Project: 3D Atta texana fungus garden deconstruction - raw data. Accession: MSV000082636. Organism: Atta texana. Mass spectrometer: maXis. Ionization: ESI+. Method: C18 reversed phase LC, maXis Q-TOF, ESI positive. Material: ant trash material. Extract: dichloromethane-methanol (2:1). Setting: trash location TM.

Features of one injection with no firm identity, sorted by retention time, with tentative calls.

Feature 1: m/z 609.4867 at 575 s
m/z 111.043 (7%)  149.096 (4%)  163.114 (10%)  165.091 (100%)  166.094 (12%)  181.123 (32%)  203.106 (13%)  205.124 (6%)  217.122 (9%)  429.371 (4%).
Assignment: Tentative composition C40H65O4+. A better scan would help confirm this.
Assigned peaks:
m/z 217.122 C14H17O2+
m/z 203.106 C13H15O2+
m/z 181.123 C11H17O2+
m/z 165.091 C10H13O2+
m/z 149.096 C10H13O+

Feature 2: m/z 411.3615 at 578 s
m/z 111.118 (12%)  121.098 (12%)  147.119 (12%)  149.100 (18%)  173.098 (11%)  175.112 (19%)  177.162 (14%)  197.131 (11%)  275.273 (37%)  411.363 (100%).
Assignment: The ion is C29H47O+.

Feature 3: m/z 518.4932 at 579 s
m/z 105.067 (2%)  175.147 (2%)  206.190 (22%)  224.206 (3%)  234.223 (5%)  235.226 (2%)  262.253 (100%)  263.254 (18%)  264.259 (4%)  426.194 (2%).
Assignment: Tentatively the lipid Cer 34:2;O2 (C34H65NO3, [M+H-H2O]+). A better scan would help confirm this.
Assigned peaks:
m/z 262.253 C18H32N+
m/z 206.190 C14H24N+

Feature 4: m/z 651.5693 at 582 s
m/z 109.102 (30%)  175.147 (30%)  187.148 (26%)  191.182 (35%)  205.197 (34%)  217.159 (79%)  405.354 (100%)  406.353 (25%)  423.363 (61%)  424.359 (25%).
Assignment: Tentative composition C44H75O3+.

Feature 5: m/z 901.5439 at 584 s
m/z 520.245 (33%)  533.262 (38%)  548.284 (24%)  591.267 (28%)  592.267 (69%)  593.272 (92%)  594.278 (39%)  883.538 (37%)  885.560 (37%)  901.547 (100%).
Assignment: Tentative composition C55H73N4O7+. A better scan would help confirm this.
Assigned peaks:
m/z 901.547 precursor
m/z 883.538 C55H71N4O6+ (H2O lost)
m/z 592.267 C37H38NO6+
m/z 548.284 C39H36N2O+•
m/z 533.262 C31H37N2O6+

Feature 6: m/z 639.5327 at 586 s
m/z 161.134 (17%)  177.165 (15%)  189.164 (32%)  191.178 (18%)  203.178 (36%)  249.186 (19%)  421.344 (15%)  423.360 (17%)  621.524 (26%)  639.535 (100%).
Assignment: Tentative composition C42H71O4+.

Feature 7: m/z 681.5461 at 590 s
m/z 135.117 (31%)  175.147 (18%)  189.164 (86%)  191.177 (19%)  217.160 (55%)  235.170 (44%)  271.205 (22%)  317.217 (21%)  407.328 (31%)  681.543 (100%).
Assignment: C44H73O5+; most likely C44H72O5 as [M+H]+. No structure assigned. A better scan would help confirm this.
Assigned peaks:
m/z 681.543 precursor
m/z 407.328 C29H43O+
m/z 271.205 C19H27O+
m/z 235.170 C15H23O2+
m/z 189.164 C14H21+
m/z 135.117 C10H15+
Ranked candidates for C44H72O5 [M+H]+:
CCCCCCCCCCCCCC(=O)OC1CCC2(C)C(CCC3(C)C2C(=O)C=C2C4CC(C)(C(=O)O)CCC4(C)CCC23C)C1(C)C, p=0.16
not listed, p=0.84

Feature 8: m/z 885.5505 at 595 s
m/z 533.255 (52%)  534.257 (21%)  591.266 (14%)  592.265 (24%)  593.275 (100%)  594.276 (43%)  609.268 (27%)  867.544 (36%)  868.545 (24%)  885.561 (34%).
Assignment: Tentative composition C55H73N4O6+. A better scan would help confirm this.
Assigned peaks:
m/z 885.561 precursor
m/z 868.545 C55H72N4O5+•
m/z 867.544 C55H71N4O5+ (H2O lost)
m/z 609.268 C35H37N4O6+
m/z 593.275 C35H37N4O5+
m/z 592.265 C35H36N4O5+•
m/z 533.255 C33H33N4O3+

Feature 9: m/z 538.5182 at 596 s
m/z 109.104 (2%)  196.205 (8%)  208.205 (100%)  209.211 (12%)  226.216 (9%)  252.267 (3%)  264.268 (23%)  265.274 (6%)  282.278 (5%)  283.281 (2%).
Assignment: Tentatively the lipid Cer 34:1;O2 (C34H67NO3, [M+H]+).
Assigned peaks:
m/z 282.278 C18H36NO+
m/z 264.268 C18H34N+
m/z 226.216 C14H28NO+
m/z 208.205 C14H26N+
m/z 196.205 C13H26N+

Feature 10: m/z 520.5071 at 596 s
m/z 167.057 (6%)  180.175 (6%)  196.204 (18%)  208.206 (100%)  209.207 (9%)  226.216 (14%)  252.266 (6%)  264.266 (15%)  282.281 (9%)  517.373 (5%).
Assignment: Tentative composition C34H66NO2+. This ion alone may not settle the call.
Assigned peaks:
m/z 226.216 C14H28NO+
m/z 208.206 C14H26N+
m/z 180.175 C12H22N+

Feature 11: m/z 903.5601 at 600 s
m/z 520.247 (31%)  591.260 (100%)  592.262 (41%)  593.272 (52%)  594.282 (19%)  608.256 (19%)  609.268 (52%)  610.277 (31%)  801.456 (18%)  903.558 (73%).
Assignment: C55H75N4O7+; most likely C55H74N4O7 as [M+H]+. No structure assigned.
Assigned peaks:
m/z 903.558 precursor
m/z 801.456 C49H61N4O6+ (C6H14O lost)
m/z 610.277 C37H40NO7+
m/z 609.268 C35H37N4O6+
m/z 594.282 C37H40NO6+
m/z 591.260 C35H35N4O5+
m/z 520.247 C34H34NO4+

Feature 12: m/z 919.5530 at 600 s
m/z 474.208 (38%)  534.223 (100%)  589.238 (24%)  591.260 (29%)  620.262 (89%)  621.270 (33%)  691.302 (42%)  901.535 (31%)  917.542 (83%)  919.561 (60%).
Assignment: Tentative composition C55H75N4O8+. A better scan would help confirm this.
Assigned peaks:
m/z 919.561 precursor
m/z 691.302 C41H43N2O8+
m/z 621.270 C36H37N4O6+
m/z 620.262 C38H38NO7+
m/z 591.260 C35H35N4O5+
m/z 589.238 C32H35N3O8+•
m/z 534.223 C29H32N3O7+
m/z 474.208 C32H28NO3+

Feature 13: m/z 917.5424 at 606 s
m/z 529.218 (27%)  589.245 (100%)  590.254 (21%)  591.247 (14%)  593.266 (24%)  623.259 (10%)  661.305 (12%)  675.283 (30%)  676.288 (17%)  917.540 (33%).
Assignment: C55H73N4O8+; most likely C55H72N4O8 as [M+H]+. No structure assigned. A better scan would help confirm this.
Assigned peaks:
m/z 917.540 precursor
m/z 676.288 C41H42NO8+
m/z 675.283 C39H39N4O7+
m/z 661.305 C41H43NO7+•
m/z 593.266 C36H37N2O6+
m/z 590.254 C37H36NO6+
m/z 589.245 C35H33N4O5+
m/z 529.218 C30H31N3O6+•

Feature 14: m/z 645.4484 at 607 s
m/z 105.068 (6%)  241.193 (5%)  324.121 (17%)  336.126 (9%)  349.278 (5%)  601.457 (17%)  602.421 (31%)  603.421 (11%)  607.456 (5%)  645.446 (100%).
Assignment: Tentative composition C40H62NaO5+. This ion alone may not settle the call.

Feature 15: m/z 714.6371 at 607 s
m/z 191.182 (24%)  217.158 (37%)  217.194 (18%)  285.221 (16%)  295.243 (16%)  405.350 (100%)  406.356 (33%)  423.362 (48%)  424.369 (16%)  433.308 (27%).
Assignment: C46H84NO4+; most likely C46H80O4 as [M+NH4]+. No structure assigned. Some main peaks are unassigned, so the spectrum may be mixed.

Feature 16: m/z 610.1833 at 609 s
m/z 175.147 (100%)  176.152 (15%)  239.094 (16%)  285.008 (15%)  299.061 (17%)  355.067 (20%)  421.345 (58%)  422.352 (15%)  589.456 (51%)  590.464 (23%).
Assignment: Likely siloxane background ion. A better scan would help confirm this.

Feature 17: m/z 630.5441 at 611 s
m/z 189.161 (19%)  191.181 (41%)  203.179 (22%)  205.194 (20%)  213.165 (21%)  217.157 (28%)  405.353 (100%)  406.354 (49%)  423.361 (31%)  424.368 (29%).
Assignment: C40H72NO4+; most likely C40H68O4 as [M+NH4]+. No structure assigned.

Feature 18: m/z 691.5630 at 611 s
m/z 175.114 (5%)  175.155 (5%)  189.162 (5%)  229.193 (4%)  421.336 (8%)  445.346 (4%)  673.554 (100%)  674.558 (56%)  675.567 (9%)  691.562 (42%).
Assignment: Likely inorganic or metal-containing ion.

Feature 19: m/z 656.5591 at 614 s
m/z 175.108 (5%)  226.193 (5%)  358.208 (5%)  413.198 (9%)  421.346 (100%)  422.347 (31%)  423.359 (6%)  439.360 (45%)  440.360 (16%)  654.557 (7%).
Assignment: The ion is C42H74NO4+. A better scan would help confirm this. Some main peaks are unassigned, so the spectrum may be mixed.

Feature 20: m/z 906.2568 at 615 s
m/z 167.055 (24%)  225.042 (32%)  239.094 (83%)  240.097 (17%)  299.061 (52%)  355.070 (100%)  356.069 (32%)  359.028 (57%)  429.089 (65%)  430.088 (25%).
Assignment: Likely siloxane background ion.

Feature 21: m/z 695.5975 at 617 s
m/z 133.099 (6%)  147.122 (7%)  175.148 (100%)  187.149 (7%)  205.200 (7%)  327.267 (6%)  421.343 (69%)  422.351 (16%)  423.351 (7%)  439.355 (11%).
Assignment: Tentative composition C46H79O4+. A better scan would help confirm this.
Assigned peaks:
m/z 439.355 C30H47O2+
m/z 327.267 C23H35O+
m/z 175.148 C13H19+

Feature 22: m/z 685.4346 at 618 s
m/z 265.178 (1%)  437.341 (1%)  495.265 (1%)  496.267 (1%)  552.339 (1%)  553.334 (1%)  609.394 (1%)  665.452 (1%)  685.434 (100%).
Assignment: Tentative composition C42H63NaO4P+. This ion alone may not settle the call.

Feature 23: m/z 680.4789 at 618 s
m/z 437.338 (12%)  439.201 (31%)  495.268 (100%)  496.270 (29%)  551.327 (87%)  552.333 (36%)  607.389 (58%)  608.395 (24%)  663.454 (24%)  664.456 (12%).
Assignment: Likely Tris(2,4-di-tert-butylphenyl)phosphate, CC(C)(C)c1ccc(OP(=O)(Oc2ccc(C(C)(C)C)cc2C(C)(C)C)Oc2ccc(C(C)(C)C)cc2C(C)(C)C)c(C(C)(C)C)c1 (C42H63O4P, [M+NH4]+). Class: Organic phosphoric acids and derivatives.
Assigned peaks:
m/z 663.454 C42H64O4P+ (NH3 lost)
m/z 607.389 C38H56O4P+ (C4H11N lost)
m/z 551.327 C34H48O4P+ (C8H19N lost)
m/z 495.268 C30H40O4P+ (C12H27N lost)
m/z 439.201 C26H32O4P+
Ranked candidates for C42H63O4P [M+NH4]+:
Tris(2,4-di-tert-butylphenyl)phosphate, CC(C)(C)c1ccc(OP(=O)(Oc2ccc(C(C)(C)C)cc2C(C)(C)C)Oc2ccc(C(C)(C)C)cc2C(C)(C)C)c(C(C)(C)C)c1, p=0.80
not listed, p=0.20

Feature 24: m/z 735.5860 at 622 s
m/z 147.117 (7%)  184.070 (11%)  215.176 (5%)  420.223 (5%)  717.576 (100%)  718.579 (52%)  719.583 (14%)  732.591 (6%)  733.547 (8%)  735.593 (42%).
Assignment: Tentative composition C46H80NaO5+. A better scan would help confirm this.
Assigned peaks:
m/z 735.593 precursor
m/z 717.576 C46H78NaO4+ (H2O lost)
m/z 147.117 C11H15+

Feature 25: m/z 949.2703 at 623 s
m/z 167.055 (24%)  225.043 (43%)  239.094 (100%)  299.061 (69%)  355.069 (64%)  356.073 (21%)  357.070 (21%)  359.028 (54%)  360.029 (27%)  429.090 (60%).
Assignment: Likely siloxane background ion.

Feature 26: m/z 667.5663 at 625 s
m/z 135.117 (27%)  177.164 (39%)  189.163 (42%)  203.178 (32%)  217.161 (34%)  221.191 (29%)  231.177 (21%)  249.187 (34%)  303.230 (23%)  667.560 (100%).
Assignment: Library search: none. Formula: undetermined. Small ions: 135.117 C10H15+.

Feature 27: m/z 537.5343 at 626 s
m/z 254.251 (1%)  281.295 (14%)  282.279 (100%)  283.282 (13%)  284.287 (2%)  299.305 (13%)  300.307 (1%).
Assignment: Tentatively N-[2-(hexadecanoylamino)ethyl]hexadecanamide, CCCCCCCCCCCCCCCC(=O)NCCNC(=O)CCCCCCCCCCCCCCC or a related isomer (C34H68N2O2, [M+H]+). Class: Fatty Acyls.
Assigned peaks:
m/z 299.305 C18H39N2O+
m/z 282.279 C18H36NO+
m/z 281.295 C18H37N2+
Ranked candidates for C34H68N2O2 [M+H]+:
N-[2-(hexadecanoylamino)ethyl]hexadecanamide, CCCCCCCCCCCCCCCC(=O)NCCNC(=O)CCCCCCCCCCCCCCC, p=0.68
not listed, p=0.32

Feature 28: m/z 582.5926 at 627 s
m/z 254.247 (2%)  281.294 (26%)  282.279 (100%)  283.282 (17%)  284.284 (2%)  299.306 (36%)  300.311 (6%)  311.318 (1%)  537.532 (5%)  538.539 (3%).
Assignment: Likely N-[2-(hexadecanoylamino)ethyl]octadecanamide, CCCCCCCCCCCCCCCCCC(=O)NCCNC(=O)CCCCCCCCCCCCCCC or a close isomer (C36H72N2O2, [M+NH4]+).
Assigned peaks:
m/z 299.306 C18H39N2O+
m/z 282.279 C18H36NO+
m/z 281.294 C18H37N2+
Ranked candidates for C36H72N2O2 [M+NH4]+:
N-[2-(hexadecanoylamino)ethyl]octadecanamide, CCCCCCCCCCCCCCCCCC(=O)NCCNC(=O)CCCCCCCCCCCCCCC, p=0.71
not listed, p=0.29

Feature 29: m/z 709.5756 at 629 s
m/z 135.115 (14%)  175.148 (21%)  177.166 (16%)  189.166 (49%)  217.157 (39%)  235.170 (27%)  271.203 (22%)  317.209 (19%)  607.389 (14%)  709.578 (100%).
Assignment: Tentative composition C46H77O5+. A better scan would help confirm this.

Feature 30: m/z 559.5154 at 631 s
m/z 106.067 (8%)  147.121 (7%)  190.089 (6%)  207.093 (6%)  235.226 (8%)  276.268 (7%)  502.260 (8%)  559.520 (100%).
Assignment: The ion is C34H68N2NaO2+. This ion alone may not settle the call.

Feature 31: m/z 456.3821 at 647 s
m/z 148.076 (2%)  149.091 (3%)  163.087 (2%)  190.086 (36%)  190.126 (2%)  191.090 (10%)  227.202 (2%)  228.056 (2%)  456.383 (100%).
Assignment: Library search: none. Ranked ion formulas (unconfirmed): C30H50NO2+, score 0.53. Top candidate: [M+H]+ of C30H49NO2. If C30H50NO2+: fragments: 227.202 C14H27O2+, 190.086 C11H12NO2+, 148.076 C9H10NO+.

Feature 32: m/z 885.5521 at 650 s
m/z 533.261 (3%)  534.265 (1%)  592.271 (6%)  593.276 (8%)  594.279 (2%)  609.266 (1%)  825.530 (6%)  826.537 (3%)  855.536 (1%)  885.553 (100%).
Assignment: Tentative composition C55H73N4O6+. Class: Tetrapyrroles and derivatives. A better scan would help confirm this.
Assigned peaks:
m/z 885.553 precursor
m/z 825.530 C53H69N4O4+ (C2H4O2 lost)
m/z 593.276 C35H37N4O5+
m/z 592.271 C37H38NO6+
m/z 533.261 C31H37N2O6+

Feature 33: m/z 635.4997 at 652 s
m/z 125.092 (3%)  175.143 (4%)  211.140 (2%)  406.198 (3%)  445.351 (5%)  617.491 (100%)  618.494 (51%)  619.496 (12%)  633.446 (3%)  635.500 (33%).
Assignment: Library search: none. Ranked ion formulas (unconfirmed): C37H67N2O6+, score 0.75. Top candidate: [M+H]+ of C37H66N2O6. If C37H67N2O6+: assigned ions: 617.491 C37H65N2O5+, 445.351 C25H49O6+. Mass differences fit H2O to 617.491.

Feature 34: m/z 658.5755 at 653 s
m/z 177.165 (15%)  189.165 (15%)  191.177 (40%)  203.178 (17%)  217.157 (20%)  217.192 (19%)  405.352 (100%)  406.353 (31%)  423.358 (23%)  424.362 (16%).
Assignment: Tentative composition C42H76NO4+. A better scan would help confirm this. Some main peaks are unassigned, so the spectrum may be mixed.
